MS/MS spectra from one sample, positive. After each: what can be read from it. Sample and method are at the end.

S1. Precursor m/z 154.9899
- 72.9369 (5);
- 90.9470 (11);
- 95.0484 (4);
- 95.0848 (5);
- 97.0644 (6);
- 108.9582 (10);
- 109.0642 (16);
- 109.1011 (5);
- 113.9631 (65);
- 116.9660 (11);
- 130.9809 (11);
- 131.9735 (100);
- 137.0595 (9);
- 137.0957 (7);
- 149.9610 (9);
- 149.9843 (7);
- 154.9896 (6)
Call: Likely inorganic or metal-containing ion. Confidence 0.80. Elutes at 1.0 min.

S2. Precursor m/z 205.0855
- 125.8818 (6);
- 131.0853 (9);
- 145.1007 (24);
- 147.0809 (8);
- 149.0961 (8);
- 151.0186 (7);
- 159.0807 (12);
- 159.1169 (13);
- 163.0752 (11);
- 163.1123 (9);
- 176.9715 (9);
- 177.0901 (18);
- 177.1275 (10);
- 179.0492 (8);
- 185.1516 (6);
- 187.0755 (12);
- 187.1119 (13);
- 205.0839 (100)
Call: Ion formula C12H13O3+; adduct and structure open. Elutes at 1.2 min.

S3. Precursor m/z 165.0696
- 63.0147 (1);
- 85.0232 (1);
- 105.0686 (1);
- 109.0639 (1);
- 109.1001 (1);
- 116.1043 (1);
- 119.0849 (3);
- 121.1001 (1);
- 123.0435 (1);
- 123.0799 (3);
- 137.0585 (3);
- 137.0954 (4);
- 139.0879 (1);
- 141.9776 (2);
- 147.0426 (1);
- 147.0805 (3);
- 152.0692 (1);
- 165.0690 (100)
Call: No confident formula. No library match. Elutes at 1.6 min.

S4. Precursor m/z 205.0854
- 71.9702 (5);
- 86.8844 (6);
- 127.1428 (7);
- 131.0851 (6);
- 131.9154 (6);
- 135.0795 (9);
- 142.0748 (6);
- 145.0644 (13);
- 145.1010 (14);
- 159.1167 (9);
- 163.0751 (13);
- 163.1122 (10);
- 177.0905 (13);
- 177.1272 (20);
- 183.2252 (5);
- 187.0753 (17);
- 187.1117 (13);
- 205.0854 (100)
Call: Tentative composition C12H13O3+. Elutes at 1.9 min.

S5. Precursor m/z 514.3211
- 89.0593 (4) (C4H9O2+);
- 133.0854 (5) (C6H13O3+);
- 215.1270 (100) (C11H19O4+);
- 259.1529 (20) (C13H23O5+);
- 303.1791 (17);
- 347.2060 (5)
Call: Likely formula C23H44O11 ([M+NH4]+, ion C23H48NO11+). Confidence 0.88. Elutes at 5.8 min.
Structure candidates for C23H44O11 [M+NH4]+, most likely first: O=C(O)CCCCCCCC(=O)OCCOCCOCCOCCOCCOCCOCCO (in silico), p=0.15; O=C(CCCCCCCC(=O)OCCOCCOCCOCCO)OCCOCCOCCO (in silico), p=0.07; not listed, p=0.78

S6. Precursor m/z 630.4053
- 89.0596 (15) (C4H9O2+);
- 133.0856 (11) (C6H13O3+);
- 134.9694 (6);
- 175.8795 (5);
- 180.2131 (7);
- 215.1271 (100) (C11H19O4+);
- 232.7672 (6);
- 259.1555 (20) (C16H21NO2+•);
- 281.2073 (6);
- 300.9222 (5);
- 303.1818 (15) (C18H25NO3+•);
- 308.7965 (5);
- 315.3004 (7);
- 339.3734 (6);
- 350.0916 (6) (C9H20NO13+);
- 466.4656 (6);
- 562.7631 (5);
- 590.8350 (6)
Call: Tentative composition C29H60NO13+. The call may need more than this one scan. Confidence 0.56. Elutes at 6.0 min.

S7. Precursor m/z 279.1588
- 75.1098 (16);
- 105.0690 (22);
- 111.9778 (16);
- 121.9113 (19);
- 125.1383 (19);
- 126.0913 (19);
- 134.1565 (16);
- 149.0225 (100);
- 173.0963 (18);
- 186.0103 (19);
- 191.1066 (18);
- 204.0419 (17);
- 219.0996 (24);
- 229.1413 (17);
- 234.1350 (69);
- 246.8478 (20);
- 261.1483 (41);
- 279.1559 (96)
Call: Likely formula C16H22O4 ([M+H]+, ion C16H23O4+). Elutes at 6.4 min.

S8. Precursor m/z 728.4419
- 215.1272 (100) (C11H19O4+);
- 259.1527 (19) (C13H23O5+);
- 303.1793 (12) (C15H27O6+)
Call: Likely formula C34H62O15 ([M+NH4]+, ion C34H66NO15+). Confidence 0.76. Elutes at 7.9 min.
Structure candidates for C34H62O15 [M+NH4]+, most likely first: O=C(O)CCCCCCCC(=O)OCCOCCOCCOCCOCCOCCOCCOCCOC(=O)CCCCCCCC(=O)O (in silico), p=0.15; not listed, p=0.85

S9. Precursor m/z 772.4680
- 197.1161 (6) (C11H17O3+);
- 215.1270 (100) (C11H19O4+);
- 241.1415 (5) (C13H21O4+);
- 259.1525 (17) (C13H23O5+);
- 303.1788 (12) (C15H27O6+)
Call: Tentative composition C36H70NO16+. Confidence 0.54. Elutes at 7.9 min.
Structure candidates for C36H66O16 [M+NH4]+, most likely first: O=C(O)CCCCCCCC(=O)OCCOCCOCCOCCOCCOCCOCCOCCOCCOC(=O)CCCCCCCC(=O)O (in silico), p=0.15; not listed, p=0.85

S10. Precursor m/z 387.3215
- 70.0650 (7) (C4H8N+);
- 115.0863 (100) (C5H11N2O+);
- 116.0701 (7) (C5H10NO2+);
- 133.0959 (7) (C5H13N2O2+);
- 233.2946 (5);
- 333.2903 (7);
- 342.1168 (4);
- 344.2216 (5);
- 351.3007 (13);
- 351.3732 (4);
- 369.3091 (8) (C21H41N2O3+ loss of H2O);
- 370.2969 (8)
Call: [M+H]+ of C21H42N2O4; a weak lead is 3-hydroxyhexadecanoyl ornithine, CCCCCCCCCCCCCC(O)CC(=O)NC(CCCN)C(=O)O or something close to it. Likely class: Carboxylic acids and derivatives. Confidence 0.55. Elutes at 8.2 min.
Structure candidates for C21H42N2O4 [M+H]+, most likely first: 3-hydroxyhexadecanoyl ornithine, CCCCCCCCCCCCCC(O)CC(=O)NC(CCCN)C(=O)O, p=0.55; not listed, p=0.45

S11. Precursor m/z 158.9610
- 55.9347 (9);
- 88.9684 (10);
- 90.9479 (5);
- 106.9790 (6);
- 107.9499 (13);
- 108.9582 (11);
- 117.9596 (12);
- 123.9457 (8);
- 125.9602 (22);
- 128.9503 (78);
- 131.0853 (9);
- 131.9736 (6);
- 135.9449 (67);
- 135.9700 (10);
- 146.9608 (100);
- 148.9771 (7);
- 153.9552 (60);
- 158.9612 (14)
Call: Likely inorganic or metal-containing ion. Confidence 0.80. Elutes at 8.5 min.

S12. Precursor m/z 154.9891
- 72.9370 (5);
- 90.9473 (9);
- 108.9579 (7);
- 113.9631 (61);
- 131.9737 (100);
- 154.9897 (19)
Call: Likely inorganic or metal-containing ion. Confidence 0.80. Elutes at 10.0 min.

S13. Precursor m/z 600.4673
- 87.0435 (5) (C4H7O2+);
- 89.0592 (86) (C4H9O2+);
- 107.0696 (9) (C4H11O3+);
- 130.0853 (4);
- 133.0853 (100) (C6H13O3+);
- 177.1113 (29) (C8H17O4+);
- 327.2007 (4) (C14H31O8+);
- 415.2525 (4) (C18H39O10+)
Call: [M+NH4]+ of C30H62O10; a weak lead is Polidocanol, CCCCCCCCCCCCOCCOCCOCCOCCOCCOCCOCCOCCOCCO or something close to it. Likely class: Organooxygen compounds. Confidence 0.68. Elutes at 10.0 min.
Structure candidates for C30H62O10 [M+NH4]+, most likely first: Polidocanol, CCCCCCCCCCCCOCCOCCOCCOCCOCCOCCOCCOCCOCCO, p=0.68; not listed, p=0.32

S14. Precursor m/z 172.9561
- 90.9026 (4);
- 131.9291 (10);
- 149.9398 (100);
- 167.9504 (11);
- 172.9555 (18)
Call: Likely inorganic or metal-containing ion. Confidence 0.80. Elutes at 10.1 min.

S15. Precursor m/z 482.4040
- 57.0701 (9) (C4H9+);
- 71.0850 (23) (C5H11+);
- 85.1006 (21) (C6H13+);
- 89.0591 (86);
- 107.0697 (6) (C4H11O3+);
- 111.1163 (5) (C8H15+);
- 133.0853 (100);
- 151.0956 (4) (C6H15O4+);
- 177.1113 (32);
- 195.1211 (7) (C8H19O5+);
- 239.1474 (6) (C10H23O6+);
- 283.1741 (24) (C12H27O7+);
- 465.3721 (4)
Call: Likely formula C25H52O7 ([M+NH4]+, ion C25H56NO7+). Likely class: Organooxygen compounds. Confidence 0.86. Elutes at 10.2 min.
Structure candidates for C25H52O7 [M+NH4]+, most likely first: CCCCCCCCCCCCCOCCOCCOCCOCCOCCOCCO, p=0.27; CCCCCCCCCCCC(C)OCCOCCOCCOCCOCCOCCO (in silico), p=0.08; not listed, p=0.65

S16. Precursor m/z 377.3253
- 57.0695 (18) (C4H9+);
- 71.0851 (41) (C5H11+);
- 85.1006 (38) (C6H13+);
- 89.0591 (100);
- 107.0698 (15) (C4H11O3+);
- 133.0854 (80);
- 151.0958 (16) (C6H15O4+);
- 177.1115 (13);
- 195.1219 (46) (C8H19O5+)
Call: [M+H]+ of C21H44O5; a weak lead is 2-[2-[2-(2-tridecoxyethoxy)ethoxy]ethoxy]ethanol, CCCCCCCCCCCCCOCCOCCOCCOCCO or something close to it. Likely class: Organooxygen compounds. Confidence 0.58. Elutes at 10.3 min.
Structure candidates for C21H44O5 [M+H]+, most likely first: 2-[2-[2-(2-tridecoxyethoxy)ethoxy]ethoxy]ethanol, CCCCCCCCCCCCCOCCOCCOCCOCCO, p=0.58; not listed, p=0.42

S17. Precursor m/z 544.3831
- 87.0435 (100) (C4H7O2+);
- 121.0644 (4) (C8H9O+);
- 247.2049 (10) (C17H27O+);
- 291.2307 (13) (C19H31O2+)
Call: Tentatively CCCCCCCCCc1ccc(OCCOCCOCCOCCOCCOCCOC(C)=O)cc1 (C29H50O8, [M+NH4]+). Likely class: Phenol ethers. Confidence 0.68. Elutes at 10.5 min.
Structure candidates for C29H50O8 [M+NH4]+, most likely first: CCCCCCCCCc1ccc(OCCOCCOCCOCCOCCOCCOC(C)=O)cc1, p=0.68; CCCCCCCCCc1ccc(OCCOCCOCCOCCOCCOCCOCC=O)cc1, p=0.03; not listed, p=0.29

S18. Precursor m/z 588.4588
- 348.2499 (32) (C19H35NNaO3+);
- 349.2529 (5);
- 588.4583 (100) (precursor)
Call: Likely formula C34H63NO5 ([M+Na]+, ion C34H63NNaO5+). Likely class: Carboxylic acids and derivatives. Confidence 0.98. Elutes at 10.9 min.
Structure candidates for C34H63NO5 [M+Na]+, most likely first: CC(C)CCCCCCCC=CCCC(=O)OC(CCCCCCCCCCCC(C)C)CC(=O)NCC(=O)O, p=0.30; CCCCCC=CCCCCCCCC(=O)OC(CCCCCCCC)CCCCCCCC(=O)NCC(=O)O, p=0.14; 2-[9-[(Z)-tetradec-9-enoyl]oxyoctadecanoylamino]acetic acid, CCCCC=CCCCCCCCC(=O)OC(CCCCCCCCC)CCCCCCCC(=O)NCC(=O)O, p=0.03; not listed, p=0.53

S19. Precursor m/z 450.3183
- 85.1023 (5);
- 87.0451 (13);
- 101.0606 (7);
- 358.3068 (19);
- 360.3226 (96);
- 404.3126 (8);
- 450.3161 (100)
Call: Ranked ion formulas (unconfirmed): C24H45NNaO5+, score 0.12. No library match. Elutes at 11.2 min.

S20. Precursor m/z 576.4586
- 348.2498 (25) (C19H35NNaO3+);
- 349.2529 (5);
- 576.4577 (100) (precursor)
Call: Likely formula C33H63NO5 ([M+Na]+, ion C33H63NNaO5+). Likely class: Carboxylic acids and derivatives. Confidence 0.99. Elutes at 11.5 min.
Structure candidates for C33H63NO5 [M+Na]+, most likely first: CC(C)CCCCCCCCCCCC(CC(=O)NCC(=O)O)OC(=O)CCCCCCCCCCC(C)C, p=0.19; 2-(9-tetradecanoyloxyheptadecanoylamino)acetic acid, CCCCCCCCCCCCCC(=O)OC(CCCCCCCC)CCCCCCCC(=O)NCC(=O)O, p=0.09; CCCCCCCCCCCCCC(=O)OC(CCCCCCCCCCCC(C)C)CC(=O)NCC(=O)O, p=0.04; not listed, p=0.68

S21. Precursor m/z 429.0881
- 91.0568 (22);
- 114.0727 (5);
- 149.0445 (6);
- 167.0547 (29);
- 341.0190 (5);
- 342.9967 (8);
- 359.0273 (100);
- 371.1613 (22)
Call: Likely siloxane background ion. Confidence 0.95. Elutes at 11.5 min.

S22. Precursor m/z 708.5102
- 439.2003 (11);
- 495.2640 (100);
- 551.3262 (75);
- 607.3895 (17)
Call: Ranked ion formulas (unconfirmed): C44H71NO4P+, score 0.23. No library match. Elutes at 12.6 min.

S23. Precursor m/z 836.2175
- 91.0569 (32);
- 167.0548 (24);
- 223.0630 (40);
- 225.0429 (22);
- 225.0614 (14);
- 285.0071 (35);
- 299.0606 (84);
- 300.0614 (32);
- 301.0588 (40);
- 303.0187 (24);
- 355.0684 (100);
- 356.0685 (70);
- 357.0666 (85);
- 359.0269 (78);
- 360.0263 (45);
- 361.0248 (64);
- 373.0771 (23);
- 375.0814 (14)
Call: Likely siloxane background ion. Confidence 0.95. Elutes at 12.8 min.

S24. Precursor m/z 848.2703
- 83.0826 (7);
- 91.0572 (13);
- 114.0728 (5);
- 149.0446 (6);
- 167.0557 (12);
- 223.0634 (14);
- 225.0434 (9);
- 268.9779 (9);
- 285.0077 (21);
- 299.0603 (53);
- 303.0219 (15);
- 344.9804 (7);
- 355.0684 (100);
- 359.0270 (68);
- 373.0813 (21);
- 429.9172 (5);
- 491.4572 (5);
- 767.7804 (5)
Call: Likely siloxane background ion. Confidence 0.95. Elutes at 12.8 min.

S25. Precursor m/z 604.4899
- 362.2654 (26) (C20H37NNaO3+);
- 363.2683 (5);
- 604.4890 (100) (precursor)
Call: Likely formula C35H67NO5 ([M+Na]+, ion C35H67NNaO5+). Likely class: Carboxylic acids and derivatives. Confidence 0.98. Elutes at 13.0 min.
Structure candidates for C35H67NO5 [M+Na]+, most likely first: 2-(9-pentadecanoyloxyoctadecanoylamino)acetic acid, CCCCCCCCCCCCCCC(=O)OC(CCCCCCCCC)CCCCCCCC(=O)NCC(=O)O, p=0.18; CCCCCCCCCCCCCCCC(CC(=O)NCC(=O)O)OC(=O)CCCCCCCCCCCC(C)C (in silico), p=0.03; COC(=O)CNC(=O)CC(CCCCCCCCCCCC(C)C)OC(=O)CCCCCCCCCCCC(C)C (in silico), p=0.03; CC(C)CCCCCCCCCCCCC(CC(=O)NCC(=O)O)OC(=O)CCCCCCCCCCCC(C)C (in silico), p=0.03; not listed, p=0.73

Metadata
Instrument: Q Exactive
Run type: blank
Dataset: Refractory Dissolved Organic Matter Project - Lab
Keywords: dissolved organic matter
